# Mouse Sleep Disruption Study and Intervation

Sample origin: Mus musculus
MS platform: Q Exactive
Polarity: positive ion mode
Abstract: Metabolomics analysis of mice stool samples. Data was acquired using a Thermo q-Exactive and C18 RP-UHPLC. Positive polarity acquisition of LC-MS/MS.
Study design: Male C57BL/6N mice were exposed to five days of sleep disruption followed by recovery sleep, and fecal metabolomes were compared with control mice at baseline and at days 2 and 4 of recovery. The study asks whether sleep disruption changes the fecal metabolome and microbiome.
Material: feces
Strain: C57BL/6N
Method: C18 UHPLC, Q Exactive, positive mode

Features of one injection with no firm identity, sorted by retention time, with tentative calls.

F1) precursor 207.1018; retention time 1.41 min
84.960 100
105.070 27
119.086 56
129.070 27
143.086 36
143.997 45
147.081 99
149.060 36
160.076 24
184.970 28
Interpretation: Tentative composition C12H15O3+.
Assigned peaks: 105.070 = C8H9+ | 119.086 = C9H11+ | 129.070 = C10H9+ | 143.086 = C11H11+ | 147.081 = C10H11O+ | 149.060 = C9H9O2+
Structure candidates for C12H14O3 [M+H]+, most likely first: CC(=O)C=CC=CC=CC1CCC(=O)O1 (in silico) (8%) | 1,3a,4,6,7,8a,9,9a-octahydroazuleno[6,7-b]furan-2,8-dione, O=C1CC2CC3C(=O)CCC3=CCC2O1 (7%) | 3a,4,5,6,9,10-hexahydro-1H-benzo[d][1]benzofuran-2,8-dione, O=C1C=C2CCCC3OC(=O)CC23CC1 (3%) | not listed (82%)

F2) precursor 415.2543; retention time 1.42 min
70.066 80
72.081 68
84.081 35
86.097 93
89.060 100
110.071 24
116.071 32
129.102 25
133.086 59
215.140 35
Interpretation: Low-mass fragments fit 133.086 C6H13O3+, 116.071 C5H10NO2+, 110.071 C5H8N3+, 89.060 C4H9O2+, 86.097 C5H12N+, 84.081 C5H10N+, 72.081 C4H10N+, 70.066 C4H8N+. Often a marker: 133.086 (polyethylene glycol unit), 110.071 (histidine immonium), 89.060 (polyethylene glycol unit); isomers are possible.

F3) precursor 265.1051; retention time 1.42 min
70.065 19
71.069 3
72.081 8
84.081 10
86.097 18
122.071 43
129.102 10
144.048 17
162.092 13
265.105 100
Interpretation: Low-mass fragments fit 86.097 C5H12N+, 84.081 C5H10N+, 72.081 C4H10N+, 70.065 C4H8N+. Often a marker: 86.097 (leucine or isoleucine immonium), 84.081 (lysine or pipecolate immonium), 70.065 (proline immonium); isomers are possible.

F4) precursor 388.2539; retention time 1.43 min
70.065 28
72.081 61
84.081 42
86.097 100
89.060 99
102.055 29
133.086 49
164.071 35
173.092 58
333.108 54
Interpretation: Ion formula C16H38NO9+; adduct and structure open. Class: Organooxygen compounds. This scan alone may not settle the call.
Assigned peaks: 89.060 = C4H9O2+ | 133.086 = C6H13O3+ | 164.071 = C9H10NO2+

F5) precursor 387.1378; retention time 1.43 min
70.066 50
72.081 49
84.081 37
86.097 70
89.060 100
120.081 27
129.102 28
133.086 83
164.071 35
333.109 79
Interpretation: Low-mass fragments fit 120.081 C8H10N+, 89.060 C4H9O2+, 86.097 C5H12N+, 84.081 C5H10N+, 72.081 C4H10N+, 70.066 C4H8N+. Often a marker: 120.081 (phenylalanine immonium), 89.060 (polyethylene glycol unit), 86.097 (leucine or isoleucine immonium); isomers are possible.

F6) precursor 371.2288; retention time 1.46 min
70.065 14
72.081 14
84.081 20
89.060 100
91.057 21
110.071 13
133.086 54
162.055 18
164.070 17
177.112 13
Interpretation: Candidate ion formulas, none certain: C17H31N4O5+ (score 0.28, explains 83%). Low-mass fragments fit 133.086 C6H13O3+, 110.071 C5H8N3+, 89.060 C4H9O2+, 84.081 C5H10N+, 72.081 C4H10N+, 70.065 C4H8N+. Often a marker: 133.086 (polyethylene glycol unit), 89.060 (polyethylene glycol unit), 84.081 (lysine or pipecolate immonium); isomers are possible.

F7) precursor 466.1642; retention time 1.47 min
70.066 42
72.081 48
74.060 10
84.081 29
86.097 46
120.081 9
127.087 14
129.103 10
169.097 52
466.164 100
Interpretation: Candidate ion formulas, none certain: C21H28N3O7S+ (score 0.42, explains 88%). Low-mass fragments fit 169.097 C8H13N2O2+, 129.103 C6H13N2O+, 127.087 C6H11N2O+, 120.081 C8H10N+, 86.097 C5H12N+, 84.081 C5H10N+, 74.060 C3H8NO+, 72.081 C4H10N+, 70.066 C4H8N+. Often a marker: 120.081 (phenylalanine immonium), 86.097 (leucine or isoleucine immonium), 84.081 (lysine or pipecolate immonium); isomers are possible.

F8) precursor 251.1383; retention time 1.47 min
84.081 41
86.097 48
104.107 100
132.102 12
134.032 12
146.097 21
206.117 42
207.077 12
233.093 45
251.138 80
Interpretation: Tentative composition C13H19N2O3+. This scan alone may not settle the call.
Assigned peaks: 84.081 = C5H10N+ | 86.097 = C5H12N+ | 104.107 = C5H14NO+ | 132.102 = C6H14NO2+ | 146.097 = C10H12N+ | 206.117 = C12H16NO2+ | 207.077 = C10H11N2O3+ | 251.138 = C13H19N2O3+ (precursor)
